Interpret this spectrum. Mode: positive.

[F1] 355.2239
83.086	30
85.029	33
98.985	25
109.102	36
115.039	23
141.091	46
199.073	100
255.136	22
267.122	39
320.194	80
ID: Ion C16H36O6P+, likely [M+H]+ of C16H35O6P; structure open. This scan alone may not settle the call. Estimated probability 0.73. Retention time: 10.3 min.
Ranked candidates for C16H35O6P [M+H]+: CCCCOCCOP(=O)(OCCCC)OCCOCCCC (in silico) 0.15 | something else 0.85
Peak assignments: 255.136 C10H24O5P+ | 199.073 C6H16O5P+ | 141.091 C8H13O2+ | 115.039 C5H7O3+ | 109.102 C8H13+ | 98.985 H4O4P+ | 85.029 C4H5O2+ | 83.086 C6H11+

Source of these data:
Source given for the study: environmental samples
Mass spectrometer: Q Exactive
Preparation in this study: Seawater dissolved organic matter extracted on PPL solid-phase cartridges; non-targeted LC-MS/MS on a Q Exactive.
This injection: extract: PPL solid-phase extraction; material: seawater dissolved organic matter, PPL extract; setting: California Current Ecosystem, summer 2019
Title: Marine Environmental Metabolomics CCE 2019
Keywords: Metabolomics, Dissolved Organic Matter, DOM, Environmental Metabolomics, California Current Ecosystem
